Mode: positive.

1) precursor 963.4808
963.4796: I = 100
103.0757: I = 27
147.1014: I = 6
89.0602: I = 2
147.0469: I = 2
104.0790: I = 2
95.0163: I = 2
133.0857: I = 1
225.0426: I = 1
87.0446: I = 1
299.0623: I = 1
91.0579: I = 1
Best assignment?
Low-mass fragments fit 103.0757 C5H11O2+, 89.0602 C4H9O2+. Formula: undetermined. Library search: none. tR 531 s.

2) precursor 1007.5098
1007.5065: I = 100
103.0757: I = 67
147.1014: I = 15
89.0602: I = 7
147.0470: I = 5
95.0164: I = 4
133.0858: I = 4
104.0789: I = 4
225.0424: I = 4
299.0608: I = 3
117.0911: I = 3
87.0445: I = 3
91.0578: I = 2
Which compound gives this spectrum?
Low-mass fragments fit 103.0757 C5H11O2+, 89.0602 C4H9O2+. Formula: undetermined. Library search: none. tR 532 s.

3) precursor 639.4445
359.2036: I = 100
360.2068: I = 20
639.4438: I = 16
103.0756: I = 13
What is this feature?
Formula: undetermined. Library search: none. tR 533 s.

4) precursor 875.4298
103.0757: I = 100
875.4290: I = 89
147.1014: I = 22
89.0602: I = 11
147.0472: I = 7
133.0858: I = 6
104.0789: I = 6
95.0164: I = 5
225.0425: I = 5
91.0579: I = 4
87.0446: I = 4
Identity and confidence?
Low-mass fragments fit 103.0757 C5H11O2+, 89.0602 C4H9O2+. Formula: undetermined. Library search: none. tR 541 s.

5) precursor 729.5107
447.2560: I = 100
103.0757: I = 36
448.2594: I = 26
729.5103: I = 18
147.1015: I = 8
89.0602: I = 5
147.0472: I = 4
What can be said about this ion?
Low-mass fragments fit 103.0757 C5H11O2+, 89.0602 C4H9O2+. Formula: undetermined. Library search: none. tR 555 s.

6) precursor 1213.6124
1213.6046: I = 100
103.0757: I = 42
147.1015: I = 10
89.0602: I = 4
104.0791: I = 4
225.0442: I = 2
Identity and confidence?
Low-mass fragments fit 103.0757 C5H11O2+, 89.0602 C4H9O2+. Formula: undetermined. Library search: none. tR 558 s.

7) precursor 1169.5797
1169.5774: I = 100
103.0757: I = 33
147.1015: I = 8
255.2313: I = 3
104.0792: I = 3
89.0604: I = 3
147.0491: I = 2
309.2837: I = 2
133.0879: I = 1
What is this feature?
Low-mass fragments fit 103.0757 C5H11O2+, 89.0604 C4H9O2+. Formula: undetermined. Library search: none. tR 560 s.

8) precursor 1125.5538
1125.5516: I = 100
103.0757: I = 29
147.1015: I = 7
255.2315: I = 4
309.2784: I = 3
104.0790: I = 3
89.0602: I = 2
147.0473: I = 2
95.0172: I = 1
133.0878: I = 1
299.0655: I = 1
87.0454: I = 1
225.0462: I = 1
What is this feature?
Low-mass fragments fit 103.0757 C5H11O2+, 89.0602 C4H9O2+. Formula: undetermined. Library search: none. tR 561 s.

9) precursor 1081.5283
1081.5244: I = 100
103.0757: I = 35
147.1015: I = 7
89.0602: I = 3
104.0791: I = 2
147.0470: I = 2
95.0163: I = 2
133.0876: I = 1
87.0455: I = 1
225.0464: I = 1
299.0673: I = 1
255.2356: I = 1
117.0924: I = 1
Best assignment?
Low-mass fragments fit 103.0757 C5H11O2+, 89.0602 C4H9O2+. Formula: undetermined. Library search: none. tR 563 s.

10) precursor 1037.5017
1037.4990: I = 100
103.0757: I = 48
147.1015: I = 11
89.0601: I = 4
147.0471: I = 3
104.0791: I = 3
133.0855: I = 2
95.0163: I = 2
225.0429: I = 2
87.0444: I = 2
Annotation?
Low-mass fragments fit 103.0757 C5H11O2+, 89.0601 C4H9O2+. Formula: undetermined. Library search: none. tR 566 s.

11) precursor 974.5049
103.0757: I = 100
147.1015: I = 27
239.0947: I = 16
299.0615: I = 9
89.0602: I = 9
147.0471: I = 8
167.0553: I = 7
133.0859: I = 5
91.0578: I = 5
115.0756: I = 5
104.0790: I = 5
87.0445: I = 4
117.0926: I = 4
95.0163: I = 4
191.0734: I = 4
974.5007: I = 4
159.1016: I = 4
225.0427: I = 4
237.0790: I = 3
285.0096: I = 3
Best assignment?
Low-mass fragments fit 103.0757 C5H11O2+, 89.0602 C4H9O2+. Formula: undetermined. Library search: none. tR 581 s.

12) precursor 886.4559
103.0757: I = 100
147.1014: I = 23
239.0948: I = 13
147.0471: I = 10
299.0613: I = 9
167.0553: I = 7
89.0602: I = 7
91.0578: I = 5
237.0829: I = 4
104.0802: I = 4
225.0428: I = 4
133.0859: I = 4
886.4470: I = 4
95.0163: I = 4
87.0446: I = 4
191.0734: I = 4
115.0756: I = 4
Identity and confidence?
Low-mass fragments fit 103.0757 C5H11O2+, 89.0602 C4H9O2+. Formula: undetermined. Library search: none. tR 583 s.

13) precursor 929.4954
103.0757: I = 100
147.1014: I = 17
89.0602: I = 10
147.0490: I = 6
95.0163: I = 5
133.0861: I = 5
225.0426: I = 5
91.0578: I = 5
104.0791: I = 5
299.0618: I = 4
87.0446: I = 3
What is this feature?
Low-mass fragments fit 103.0757 C5H11O2+, 89.0602 C4H9O2+. Formula: undetermined. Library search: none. tR 634 s.

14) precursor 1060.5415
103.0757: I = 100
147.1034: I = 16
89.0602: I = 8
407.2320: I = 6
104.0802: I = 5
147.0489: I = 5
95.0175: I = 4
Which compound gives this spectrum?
Low-mass fragments fit 103.0757 C5H11O2+, 89.0602 C4H9O2+. Formula: undetermined. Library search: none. tR 646 s.

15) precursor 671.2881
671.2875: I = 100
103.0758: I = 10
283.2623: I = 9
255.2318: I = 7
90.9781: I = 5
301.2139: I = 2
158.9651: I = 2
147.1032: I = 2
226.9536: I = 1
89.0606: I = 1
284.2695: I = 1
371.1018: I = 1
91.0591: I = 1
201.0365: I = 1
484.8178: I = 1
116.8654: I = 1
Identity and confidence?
Low-mass fragments fit 103.0758 C5H11O2+, 89.0606 C4H9O2+. Formula: undetermined. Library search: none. tR 647 s.

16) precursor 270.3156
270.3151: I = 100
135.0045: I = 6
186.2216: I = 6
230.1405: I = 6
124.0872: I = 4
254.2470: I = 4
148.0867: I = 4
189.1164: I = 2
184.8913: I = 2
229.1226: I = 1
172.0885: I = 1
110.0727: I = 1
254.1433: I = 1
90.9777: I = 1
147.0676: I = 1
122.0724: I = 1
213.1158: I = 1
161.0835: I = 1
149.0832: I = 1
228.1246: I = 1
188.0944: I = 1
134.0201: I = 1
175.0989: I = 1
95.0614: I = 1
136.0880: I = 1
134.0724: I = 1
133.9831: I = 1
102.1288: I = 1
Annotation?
Ion formula C18H40N+; adduct and structure open. This scan alone may not settle the call. tR 649 s.

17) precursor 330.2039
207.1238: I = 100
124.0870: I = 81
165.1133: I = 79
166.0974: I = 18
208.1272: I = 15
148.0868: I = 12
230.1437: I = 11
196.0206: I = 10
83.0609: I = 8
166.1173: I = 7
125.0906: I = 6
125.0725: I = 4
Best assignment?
Low-mass fragments fit 166.0974 C8H12N3O+, 124.0870 C6H10N3+, 83.0609 C4H7N2+. Formula: undetermined. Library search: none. tR 650 s.

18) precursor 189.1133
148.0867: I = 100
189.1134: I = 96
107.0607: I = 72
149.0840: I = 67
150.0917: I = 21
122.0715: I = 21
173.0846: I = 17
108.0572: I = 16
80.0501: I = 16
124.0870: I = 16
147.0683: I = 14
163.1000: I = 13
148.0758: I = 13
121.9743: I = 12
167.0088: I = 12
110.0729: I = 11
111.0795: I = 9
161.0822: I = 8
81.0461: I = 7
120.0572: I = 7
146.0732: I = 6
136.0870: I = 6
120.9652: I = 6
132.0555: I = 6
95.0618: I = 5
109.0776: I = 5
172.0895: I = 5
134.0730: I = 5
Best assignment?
Tentative composition C10H13N4+. Confidence 0.88. tR 651 s.
Peaks:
  m/z 80.0501 C5H6N+
  m/z 107.0607 C6H7N2+ loss of C4H6N2
  m/z 122.0715 C6H8N3+ loss of C4H5N
  m/z 124.0870 C6H10N3+ loss of C4H3N
  m/z 132.0555 C7H6N3+ loss of C3H7N
  m/z 136.0870 C7H10N3+ loss of C3H3N
  m/z 148.0867 C8H10N3+ loss of C2H3N
  m/z 161.0822 C8H9N4+ loss of C2H4
  m/z 189.1134 precursor

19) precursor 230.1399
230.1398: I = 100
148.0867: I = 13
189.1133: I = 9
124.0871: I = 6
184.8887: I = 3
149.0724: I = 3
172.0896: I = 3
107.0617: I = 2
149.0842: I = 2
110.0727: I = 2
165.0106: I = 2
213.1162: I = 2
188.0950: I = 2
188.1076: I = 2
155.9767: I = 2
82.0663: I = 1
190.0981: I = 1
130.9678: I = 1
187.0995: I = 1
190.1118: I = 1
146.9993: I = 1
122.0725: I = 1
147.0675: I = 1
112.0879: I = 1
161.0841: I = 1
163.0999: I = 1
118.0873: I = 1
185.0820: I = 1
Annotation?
Ion formula C12H16N5+; adduct and structure open. Likely class: Diazines. This scan alone may not settle the call. Confidence 0.98. tR 652 s.
Peaks:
  m/z 82.0663 C5H8N+
  m/z 112.0879 C5H10N3+
  m/z 122.0725 C6H8N3+
  m/z 124.0871 C6H10N3+
  m/z 147.0675 C7H7N4+ loss of C5H9N
  m/z 148.0867 C8H10N3+ loss of C4H6N2
  m/z 189.1133 C10H13N4+ loss of C2H3N
  m/z 230.1398 precursor

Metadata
Source: Homo sapiens
MS platform: Q Exactive
Study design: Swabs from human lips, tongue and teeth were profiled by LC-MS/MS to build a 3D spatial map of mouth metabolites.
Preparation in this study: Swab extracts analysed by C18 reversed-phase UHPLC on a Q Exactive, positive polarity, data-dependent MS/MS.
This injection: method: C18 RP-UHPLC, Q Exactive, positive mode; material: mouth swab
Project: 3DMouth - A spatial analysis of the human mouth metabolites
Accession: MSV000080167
